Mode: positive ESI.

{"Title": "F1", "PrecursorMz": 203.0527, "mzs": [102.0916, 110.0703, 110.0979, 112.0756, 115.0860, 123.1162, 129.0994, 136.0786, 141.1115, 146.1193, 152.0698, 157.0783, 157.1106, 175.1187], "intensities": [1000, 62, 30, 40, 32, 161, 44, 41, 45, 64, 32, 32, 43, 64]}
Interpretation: Not annotated. Retention time: 1.1 min.

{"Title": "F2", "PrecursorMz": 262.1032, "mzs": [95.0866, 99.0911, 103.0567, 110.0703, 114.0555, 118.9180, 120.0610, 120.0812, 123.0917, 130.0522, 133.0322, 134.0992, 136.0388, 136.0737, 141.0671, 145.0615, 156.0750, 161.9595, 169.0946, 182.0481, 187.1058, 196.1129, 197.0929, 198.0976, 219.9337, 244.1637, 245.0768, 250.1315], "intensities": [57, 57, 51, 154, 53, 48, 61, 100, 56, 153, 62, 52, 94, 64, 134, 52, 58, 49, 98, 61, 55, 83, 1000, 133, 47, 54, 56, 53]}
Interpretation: Best ion formula, uncertain: C9H16N3O6+. This scan alone may not settle the call. Retention time: 1.5 min.

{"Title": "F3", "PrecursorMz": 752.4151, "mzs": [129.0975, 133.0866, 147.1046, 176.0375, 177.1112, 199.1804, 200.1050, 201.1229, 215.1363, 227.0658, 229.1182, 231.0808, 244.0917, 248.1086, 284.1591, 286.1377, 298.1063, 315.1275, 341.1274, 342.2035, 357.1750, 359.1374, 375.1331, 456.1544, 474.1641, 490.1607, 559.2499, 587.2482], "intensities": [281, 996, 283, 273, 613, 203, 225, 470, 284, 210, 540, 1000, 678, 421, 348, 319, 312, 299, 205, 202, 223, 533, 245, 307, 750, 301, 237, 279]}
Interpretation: By mass alone: 133.0866 C6H13O3+. Retention time: 7.1 min.

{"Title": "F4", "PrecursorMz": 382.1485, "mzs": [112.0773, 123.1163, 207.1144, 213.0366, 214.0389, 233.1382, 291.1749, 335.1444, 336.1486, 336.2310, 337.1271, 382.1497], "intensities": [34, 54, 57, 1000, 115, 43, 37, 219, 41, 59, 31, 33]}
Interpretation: Best ion formula, uncertain: C16H25NNaO8+. (p = 0.64). Retention time: 7.6 min.
Assigned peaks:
123.1163 = C9H15+
213.0366 = C7H10NaO6+
233.1382 = C11H21O5+
382.1497 = C16H25NNaO8+ precursor

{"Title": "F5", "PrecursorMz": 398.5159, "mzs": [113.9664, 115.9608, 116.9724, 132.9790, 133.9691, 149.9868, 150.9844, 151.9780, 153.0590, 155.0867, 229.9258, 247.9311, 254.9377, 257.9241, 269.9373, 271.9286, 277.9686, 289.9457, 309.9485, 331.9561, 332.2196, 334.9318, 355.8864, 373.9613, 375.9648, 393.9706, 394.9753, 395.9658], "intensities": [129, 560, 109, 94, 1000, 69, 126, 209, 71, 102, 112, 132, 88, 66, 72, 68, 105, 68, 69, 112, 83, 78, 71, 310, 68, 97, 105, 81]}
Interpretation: Reads as inorganic or metal-containing ion. (p = 0.80). Retention time: 13.5 min.

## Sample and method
Instrument: maXis
Sample: run type: medium control; method: C18 reversed phase, maXis Q-TOF, ESI positive; medium: BHI with XAD16; extract: methanol-water (4:1)
Data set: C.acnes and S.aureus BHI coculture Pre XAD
